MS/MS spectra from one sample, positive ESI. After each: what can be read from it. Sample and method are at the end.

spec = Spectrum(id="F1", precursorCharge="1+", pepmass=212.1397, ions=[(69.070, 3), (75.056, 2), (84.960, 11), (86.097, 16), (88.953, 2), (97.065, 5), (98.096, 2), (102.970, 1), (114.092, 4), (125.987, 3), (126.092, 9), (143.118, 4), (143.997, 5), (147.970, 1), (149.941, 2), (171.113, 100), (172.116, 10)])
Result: Ion formula probably C10H18N3O2+. Confidence 0.68. tR 2.1 min.
Peak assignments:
  m/z 86.097 C5H12N+
  m/z 97.065 C6H9O+
  m/z 126.092 C7H12NO+
  m/z 171.113 C8H15N2O2+

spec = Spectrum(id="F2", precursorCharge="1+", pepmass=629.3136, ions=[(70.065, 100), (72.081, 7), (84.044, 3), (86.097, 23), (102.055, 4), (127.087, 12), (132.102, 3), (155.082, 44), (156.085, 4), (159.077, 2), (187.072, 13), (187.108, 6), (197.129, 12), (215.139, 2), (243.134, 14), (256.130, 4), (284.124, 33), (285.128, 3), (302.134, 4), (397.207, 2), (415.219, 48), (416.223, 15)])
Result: Ion C27H45N6O11+, likely [M+H]+ of C27H44N6O11; structure open. Confidence 0.76. tR 3.7 min.
Peak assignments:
  m/z 70.065 C4H8N+
  m/z 72.081 C4H10N+
  m/z 86.097 C5H12N+
  m/z 127.087 C6H11N2O+
  m/z 155.082 C7H11N2O2+
  m/z 187.072 C7H11N2O4+
  m/z 187.108 C8H15N2O3+
  m/z 197.129 C10H17N2O2+
  m/z 243.134 C11H19N2O4+
  m/z 284.124 C12H18N3O5+

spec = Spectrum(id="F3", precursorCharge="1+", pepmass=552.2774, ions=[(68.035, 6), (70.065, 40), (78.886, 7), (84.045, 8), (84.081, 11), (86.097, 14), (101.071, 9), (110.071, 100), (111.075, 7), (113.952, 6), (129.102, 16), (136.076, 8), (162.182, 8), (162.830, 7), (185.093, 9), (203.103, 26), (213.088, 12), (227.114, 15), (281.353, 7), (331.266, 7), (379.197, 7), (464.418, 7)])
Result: Ion formula probably C24H38N7O8+. A better scan would help confirm this. Confidence 0.79. tR 2.7 min.
Peak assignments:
  m/z 70.065 C4H8N+
  m/z 84.045 C4H6NO+
  m/z 84.081 C5H10N+
  m/z 86.097 C5H12N+
  m/z 101.071 C4H9N2O+
  m/z 110.071 C5H8N3+
  m/z 129.102 C6H13N2O+
  m/z 136.076 C8H10NO+
  m/z 185.093 C8H13N2O3+
  m/z 203.103 C8H15N2O4+
  m/z 213.088 C9H13N2O4+
  m/z 379.197 C18H27N4O5+

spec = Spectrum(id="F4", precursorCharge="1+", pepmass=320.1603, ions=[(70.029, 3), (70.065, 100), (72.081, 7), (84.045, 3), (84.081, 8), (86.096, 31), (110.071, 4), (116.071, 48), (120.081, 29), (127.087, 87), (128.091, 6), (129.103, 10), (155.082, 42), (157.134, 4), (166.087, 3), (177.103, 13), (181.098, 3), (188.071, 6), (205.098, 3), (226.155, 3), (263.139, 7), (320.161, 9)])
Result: [M+H]+ of C16H21N3O4; a weak lead is Gly-Phe-Pro, NCC(=O)NC(Cc1ccccc1)C(=O)N1CCCC1C(=O)O or something close to it. Confidence 0.52. tR 3.3 min.
Peak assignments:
  m/z 70.065 C4H8N+
  m/z 72.081 C4H10N+
  m/z 84.081 C5H10N+
  m/z 86.096 C5H12N+
  m/z 116.071 C5H10NO2+
  m/z 120.081 C8H10N+
  m/z 127.087 C6H11N2O+
  m/z 129.103 C6H13N2O+
  m/z 155.082 C7H11N2O2+
  m/z 177.103 C10H13N2O+
  m/z 188.071 C11H10NO2+
  m/z 263.139 C14H19N2O3+
  m/z 320.161 C16H22N3O4+ precursor
Chance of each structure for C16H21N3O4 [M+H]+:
  Gly-Phe-Pro, NCC(=O)NC(Cc1ccccc1)C(=O)N1CCCC1C(=O)O (0.34)
  Gly-Pro-Phe, NCC(=O)N1CCCC1C(=O)NC(Cc1ccccc1)C(=O)O (0.15)
  not listed (0.51)

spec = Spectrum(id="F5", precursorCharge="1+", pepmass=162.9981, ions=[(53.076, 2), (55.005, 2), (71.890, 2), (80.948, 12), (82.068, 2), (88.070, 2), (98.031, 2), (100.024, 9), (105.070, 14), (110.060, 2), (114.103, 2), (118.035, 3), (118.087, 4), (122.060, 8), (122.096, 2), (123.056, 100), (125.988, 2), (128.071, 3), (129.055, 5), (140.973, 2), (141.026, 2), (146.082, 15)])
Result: No formula scored well. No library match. tR 7.5 min.

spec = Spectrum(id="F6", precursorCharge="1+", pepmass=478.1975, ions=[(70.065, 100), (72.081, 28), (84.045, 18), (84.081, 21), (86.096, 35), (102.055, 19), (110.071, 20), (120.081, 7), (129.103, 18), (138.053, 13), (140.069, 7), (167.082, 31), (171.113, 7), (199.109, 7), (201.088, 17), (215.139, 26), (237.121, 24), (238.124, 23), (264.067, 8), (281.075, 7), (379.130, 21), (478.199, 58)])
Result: Ion formula probably C18H32N5O8S+. Another ion of the same compound would help confirm this. Confidence 0.80. tR 3.0 min.
Peak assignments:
  m/z 70.065 C4H8N+
  m/z 72.081 C4H10N+
  m/z 84.045 C4H6NO+
  m/z 84.081 C5H10N+
  m/z 86.096 C5H12N+
  m/z 102.055 C4H8NO2+
  m/z 110.071 C5H8N3+
  m/z 120.081 C8H10N+
  m/z 129.103 C6H13N2O+
  m/z 167.082 C8H11N2O2+
  m/z 171.113 C8H15N2O2+
  m/z 199.109 C9H15N2O3+
  m/z 201.088 C8H13N2O4+
  m/z 215.139 C10H19N2O3+
  m/z 478.199 C18H32N5O8S+ precursor

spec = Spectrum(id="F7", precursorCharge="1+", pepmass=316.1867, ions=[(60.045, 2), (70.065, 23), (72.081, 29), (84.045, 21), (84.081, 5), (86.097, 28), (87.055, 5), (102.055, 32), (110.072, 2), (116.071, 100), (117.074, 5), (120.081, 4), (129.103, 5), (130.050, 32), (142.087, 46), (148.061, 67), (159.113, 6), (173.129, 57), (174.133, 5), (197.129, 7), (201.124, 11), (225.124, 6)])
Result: [M+H]+ of C14H25N3O5; a weak lead is Leu-Ser-Pro, CC(C)CC(N)C(=O)NC(CO)C(=O)N1CCCC1C(=O)O or something close to it. Confidence 0.51. tR 3.0 min.
Peak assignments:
  m/z 70.065 C4H8N+
  m/z 72.081 C4H10N+
  m/z 84.045 C4H6NO+
  m/z 84.081 C5H10N+
  m/z 86.097 C5H12N+
  m/z 87.055 C3H7N2O+
  m/z 102.055 C4H8NO2+
  m/z 116.071 C5H10NO2+
  m/z 129.103 C6H13N2O+
  m/z 130.050 C5H8NO3+
  m/z 142.087 C7H12NO2+
  m/z 148.061 C5H10NO4+
  m/z 159.113 C7H15N2O2+
  m/z 173.129 C8H17N2O2+
  m/z 197.129 C10H17N2O2+
  m/z 201.124 C9H17N2O3+
  m/z 225.124 C11H17N2O3+
Chance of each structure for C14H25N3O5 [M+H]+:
  Leu-Ser-Pro, CC(C)CC(N)C(=O)NC(CO)C(=O)N1CCCC1C(=O)O (0.08)
  Ser-Ile-Pro, CCC(C)C(NC(=O)C(N)CO)C(=O)N1CCCC1C(=O)O (0.07)
  Ser-Leu-Pro, CC(C)CC(NC(=O)C(N)CO)C(=O)N1CCCC1C(=O)O (0.04)
  not listed (0.81)

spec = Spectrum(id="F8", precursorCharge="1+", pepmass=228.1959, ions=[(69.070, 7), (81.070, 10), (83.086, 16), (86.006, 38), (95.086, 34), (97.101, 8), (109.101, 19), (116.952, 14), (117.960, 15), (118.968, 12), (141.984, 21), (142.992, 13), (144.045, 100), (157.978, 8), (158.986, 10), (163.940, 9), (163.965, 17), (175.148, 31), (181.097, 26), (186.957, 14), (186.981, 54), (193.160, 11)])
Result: Composition C13H26NO2+; not identified further. Much of the strong signal is not assigned to this ion. tR 6.2 min.

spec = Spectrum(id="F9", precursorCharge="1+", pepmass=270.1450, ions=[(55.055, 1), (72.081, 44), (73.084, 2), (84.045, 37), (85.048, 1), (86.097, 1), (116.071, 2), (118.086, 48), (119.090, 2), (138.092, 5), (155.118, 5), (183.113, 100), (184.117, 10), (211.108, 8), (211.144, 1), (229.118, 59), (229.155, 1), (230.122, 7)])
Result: Ion formula probably C12H20N3O4+. Confidence 0.63. tR 2.1 min.
Peak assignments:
  m/z 72.081 C4H10N+
  m/z 84.045 C4H6NO+
  m/z 118.086 C5H12NO2+
  m/z 138.092 C8H12NO+
  m/z 155.118 C8H15N2O+
  m/z 183.113 C9H15N2O2+
  m/z 211.108 C10H15N2O3+
  m/z 229.118 C10H17N2O4+

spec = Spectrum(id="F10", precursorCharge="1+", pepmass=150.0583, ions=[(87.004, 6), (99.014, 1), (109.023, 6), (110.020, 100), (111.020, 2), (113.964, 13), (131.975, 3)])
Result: Ion formula probably C5H12NO2S+. This spectrum alone may not be enough to confirm it. Much of the strong signal is not assigned to this ion. tR 7.0 min.

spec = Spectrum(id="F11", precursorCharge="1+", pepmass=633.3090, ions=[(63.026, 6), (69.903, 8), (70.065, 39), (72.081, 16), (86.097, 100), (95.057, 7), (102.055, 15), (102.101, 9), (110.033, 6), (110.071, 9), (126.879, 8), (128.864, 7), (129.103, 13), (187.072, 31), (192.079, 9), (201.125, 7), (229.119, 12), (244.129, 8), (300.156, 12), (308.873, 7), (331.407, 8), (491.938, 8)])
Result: Small ions: 129.103 C6H13N2O+, 110.071 C5H8N3+, 102.055 C4H8NO2+, 86.097 C5H12N+, 72.081 C4H10N+, 70.065 C4H8N+. No formula scored well. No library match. tR 2.8 min.

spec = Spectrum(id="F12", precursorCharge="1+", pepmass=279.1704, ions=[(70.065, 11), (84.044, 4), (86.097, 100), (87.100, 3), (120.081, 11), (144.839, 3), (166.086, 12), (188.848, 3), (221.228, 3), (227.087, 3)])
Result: [M+H]+ of C15H22N2O3; a weak lead is H-Leu-Phe-OH, CC(C)CC(N)C(=O)NC(Cc1ccccc1)C(=O)O or something close to it. Likely class: Carboxylic acids and derivatives. Confidence 0.51. tR 3.8 min.
Peak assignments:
  m/z 70.065 C4H8N+
  m/z 84.044 C4H6NO+
  m/z 86.097 C5H12N+
  m/z 120.081 C8H10N+
  m/z 166.086 C9H12NO2+
Chance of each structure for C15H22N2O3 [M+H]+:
  H-Leu-Phe-OH, CC(C)CC(N)C(=O)NC(Cc1ccccc1)C(=O)O (0.51)
  H-Ile-Phe, CCC(C)C(N)C(=O)NC(Cc1ccccc1)C(=O)O (0.06)
  not listed (0.43)

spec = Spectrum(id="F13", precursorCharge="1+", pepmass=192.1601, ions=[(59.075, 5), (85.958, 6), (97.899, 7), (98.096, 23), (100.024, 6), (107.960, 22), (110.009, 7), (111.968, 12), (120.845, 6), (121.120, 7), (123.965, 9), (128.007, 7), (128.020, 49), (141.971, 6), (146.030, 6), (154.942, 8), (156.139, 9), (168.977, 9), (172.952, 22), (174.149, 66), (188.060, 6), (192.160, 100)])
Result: Ion C9H22NO3+, likely [M+H]+ of C9H21NO3; structure open. tR 8.3 min.

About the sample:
Species: Staphylococcus aureus
Mass spectrometer: Q Exactive
Preparation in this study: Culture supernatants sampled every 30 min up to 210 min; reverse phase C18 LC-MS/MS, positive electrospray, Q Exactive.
Study design: Exometabolomics of Staphylococcus aureus USA300 grown in two media, RPMI with 10% LB and cation-adjusted Mueller-Hinton broth, sampled over a time course.
Material: culture supernatant
Time: 180 min
Medium: RPMI + 10% LB
Method: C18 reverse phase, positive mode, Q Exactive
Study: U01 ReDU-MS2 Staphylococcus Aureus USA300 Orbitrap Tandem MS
